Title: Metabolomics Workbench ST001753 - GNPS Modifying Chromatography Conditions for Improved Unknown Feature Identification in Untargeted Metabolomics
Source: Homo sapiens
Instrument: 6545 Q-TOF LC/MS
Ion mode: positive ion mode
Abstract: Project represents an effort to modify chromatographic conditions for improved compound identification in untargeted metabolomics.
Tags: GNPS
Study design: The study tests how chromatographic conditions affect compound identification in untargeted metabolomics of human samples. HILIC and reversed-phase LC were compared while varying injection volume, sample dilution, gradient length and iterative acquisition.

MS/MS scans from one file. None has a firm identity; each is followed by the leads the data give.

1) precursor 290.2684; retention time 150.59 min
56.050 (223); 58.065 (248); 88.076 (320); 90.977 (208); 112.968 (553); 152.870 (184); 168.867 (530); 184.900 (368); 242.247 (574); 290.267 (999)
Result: Best ion formula, uncertain: C16H36NO3+.

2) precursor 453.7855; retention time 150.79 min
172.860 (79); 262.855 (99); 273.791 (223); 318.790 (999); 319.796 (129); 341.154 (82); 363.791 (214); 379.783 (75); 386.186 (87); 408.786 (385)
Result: Reads as inorganic or metal-containing ion.

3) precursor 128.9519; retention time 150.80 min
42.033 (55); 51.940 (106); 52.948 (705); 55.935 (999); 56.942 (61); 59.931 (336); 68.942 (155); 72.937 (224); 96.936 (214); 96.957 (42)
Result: Reads as inorganic or metal-containing ion.

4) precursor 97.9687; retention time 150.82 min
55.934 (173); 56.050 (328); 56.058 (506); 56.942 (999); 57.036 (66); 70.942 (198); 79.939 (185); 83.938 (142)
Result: Reads as inorganic or metal-containing ion.

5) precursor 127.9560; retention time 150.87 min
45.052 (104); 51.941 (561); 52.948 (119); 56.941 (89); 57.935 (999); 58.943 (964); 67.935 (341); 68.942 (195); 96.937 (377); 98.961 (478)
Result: Reads as inorganic or metal-containing ion.

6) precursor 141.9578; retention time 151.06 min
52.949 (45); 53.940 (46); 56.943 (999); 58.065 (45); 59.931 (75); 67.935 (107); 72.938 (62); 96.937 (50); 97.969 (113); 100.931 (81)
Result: Reads as inorganic or metal-containing ion.

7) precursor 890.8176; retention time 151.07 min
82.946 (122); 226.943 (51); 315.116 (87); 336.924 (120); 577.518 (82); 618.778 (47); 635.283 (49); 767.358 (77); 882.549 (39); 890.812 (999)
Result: Best ion formula, uncertain: C56H108NO6+.

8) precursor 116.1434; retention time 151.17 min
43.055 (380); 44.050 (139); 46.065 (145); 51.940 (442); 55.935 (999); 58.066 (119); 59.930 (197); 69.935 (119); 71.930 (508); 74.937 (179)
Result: C7H18N+; most likely C7H17N as [M+H]+. No structure assigned. Some main peaks are unassigned, so the spectrum may be mixed.

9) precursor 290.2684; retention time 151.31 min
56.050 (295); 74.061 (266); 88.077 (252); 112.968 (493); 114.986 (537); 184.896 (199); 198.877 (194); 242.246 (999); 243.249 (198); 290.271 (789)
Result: By mass alone: 88.077 C4H10NO+, 74.061 C3H8NO+, 56.050 C3H6N+. Formula: undetermined. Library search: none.

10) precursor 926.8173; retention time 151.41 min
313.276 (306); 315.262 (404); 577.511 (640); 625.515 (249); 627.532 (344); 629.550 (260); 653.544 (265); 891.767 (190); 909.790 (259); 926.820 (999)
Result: The ion is C59H108NO6+.

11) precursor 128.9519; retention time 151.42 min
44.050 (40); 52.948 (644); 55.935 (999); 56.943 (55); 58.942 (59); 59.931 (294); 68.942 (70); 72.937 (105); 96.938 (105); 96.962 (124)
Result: Reads as inorganic or metal-containing ion.

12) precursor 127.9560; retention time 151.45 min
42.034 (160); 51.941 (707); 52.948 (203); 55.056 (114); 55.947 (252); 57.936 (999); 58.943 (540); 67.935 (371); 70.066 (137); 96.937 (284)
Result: Reads as inorganic or metal-containing ion.

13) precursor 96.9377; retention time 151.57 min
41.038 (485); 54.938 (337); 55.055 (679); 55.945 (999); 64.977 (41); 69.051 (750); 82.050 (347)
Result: Reads as inorganic or metal-containing ion.

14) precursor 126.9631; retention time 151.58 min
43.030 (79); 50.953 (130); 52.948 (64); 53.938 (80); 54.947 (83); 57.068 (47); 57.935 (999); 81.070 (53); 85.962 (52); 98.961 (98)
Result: Reads as inorganic or metal-containing ion.

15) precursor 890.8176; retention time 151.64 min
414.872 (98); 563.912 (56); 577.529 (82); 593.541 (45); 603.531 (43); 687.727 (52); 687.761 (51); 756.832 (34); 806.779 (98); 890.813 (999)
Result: The ion is C56H108NO6+.

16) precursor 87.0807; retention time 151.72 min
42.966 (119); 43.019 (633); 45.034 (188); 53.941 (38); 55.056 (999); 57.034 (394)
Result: C5H11O+; most likely C5H10O as [M+H]+. No structure assigned. Class: Organooxygen compounds.
Assigned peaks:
- 57.034: C3H5O+
- 45.034: C2H5O+
- 43.019: C2H3O+
Structure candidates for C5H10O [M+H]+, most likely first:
- 2-Pentanone, CCCC(C)=O (0.09)
- PRENOL, CC(C)=CCO (0.05)
- 2-penten-1-ol, CCC=CCO (0.04)
- not listed (0.82)

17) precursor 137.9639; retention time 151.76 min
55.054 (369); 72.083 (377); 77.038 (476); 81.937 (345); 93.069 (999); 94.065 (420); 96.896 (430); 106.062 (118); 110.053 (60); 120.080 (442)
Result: Formula: undetermined. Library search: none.

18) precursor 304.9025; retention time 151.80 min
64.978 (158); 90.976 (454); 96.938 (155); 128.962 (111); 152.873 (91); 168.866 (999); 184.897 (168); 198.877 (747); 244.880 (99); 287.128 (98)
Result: Reads as inorganic or metal-containing ion.

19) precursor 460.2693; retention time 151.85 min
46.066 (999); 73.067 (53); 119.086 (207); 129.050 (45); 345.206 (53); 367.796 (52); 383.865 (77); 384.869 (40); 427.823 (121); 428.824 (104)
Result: By mass alone: 119.086 C9H11+, 46.066 C2H8N+. Formula candidates: C26H38NO6+ 0.12. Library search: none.

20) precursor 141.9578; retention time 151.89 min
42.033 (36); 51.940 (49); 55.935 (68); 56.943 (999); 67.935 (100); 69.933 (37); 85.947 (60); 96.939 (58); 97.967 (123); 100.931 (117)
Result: Reads as inorganic or metal-containing ion.

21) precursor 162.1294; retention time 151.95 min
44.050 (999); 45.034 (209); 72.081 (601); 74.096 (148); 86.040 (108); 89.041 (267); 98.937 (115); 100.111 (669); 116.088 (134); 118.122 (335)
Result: Mass differences fit C2H6O to 116.088. By mass alone: 100.111 C6H14N+, 74.096 C4H12N+, 44.050 C2H6N+. Formula: undetermined. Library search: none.

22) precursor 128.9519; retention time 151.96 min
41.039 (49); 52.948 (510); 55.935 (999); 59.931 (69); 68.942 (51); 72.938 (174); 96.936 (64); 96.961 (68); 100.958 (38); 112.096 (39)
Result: Reads as inorganic or metal-containing ion.

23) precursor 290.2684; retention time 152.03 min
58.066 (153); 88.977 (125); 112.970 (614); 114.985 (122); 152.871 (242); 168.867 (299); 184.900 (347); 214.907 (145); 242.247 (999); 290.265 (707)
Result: By mass alone: 58.066 C3H8N+. Formula: undetermined. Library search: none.

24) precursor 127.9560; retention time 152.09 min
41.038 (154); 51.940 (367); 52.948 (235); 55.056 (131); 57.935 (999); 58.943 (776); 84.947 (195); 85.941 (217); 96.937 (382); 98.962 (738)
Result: Reads as inorganic or metal-containing ion.

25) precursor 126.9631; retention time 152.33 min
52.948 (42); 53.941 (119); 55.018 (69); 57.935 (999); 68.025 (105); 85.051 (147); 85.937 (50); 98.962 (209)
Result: Reads as inorganic or metal-containing ion.

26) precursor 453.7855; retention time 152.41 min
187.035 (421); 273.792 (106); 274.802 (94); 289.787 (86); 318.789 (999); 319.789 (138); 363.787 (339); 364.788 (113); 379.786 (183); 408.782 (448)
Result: Reads as inorganic or metal-containing ion.

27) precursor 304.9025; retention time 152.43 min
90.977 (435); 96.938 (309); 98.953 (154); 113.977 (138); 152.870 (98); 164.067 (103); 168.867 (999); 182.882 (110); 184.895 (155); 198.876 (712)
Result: Reads as inorganic or metal-containing ion.

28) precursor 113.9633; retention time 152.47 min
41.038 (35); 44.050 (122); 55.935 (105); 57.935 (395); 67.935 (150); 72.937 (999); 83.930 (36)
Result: Reads as inorganic or metal-containing ion.

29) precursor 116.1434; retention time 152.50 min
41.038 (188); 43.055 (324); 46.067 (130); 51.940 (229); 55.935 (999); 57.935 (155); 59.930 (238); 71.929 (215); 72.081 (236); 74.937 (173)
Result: C7H18N+; most likely C7H17N as [M+H]+. No structure assigned. Some main peaks are unassigned, so the spectrum may be mixed.

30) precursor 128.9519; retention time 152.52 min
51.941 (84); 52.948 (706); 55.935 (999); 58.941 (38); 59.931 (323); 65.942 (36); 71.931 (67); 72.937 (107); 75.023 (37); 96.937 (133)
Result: Reads as inorganic or metal-containing ion.
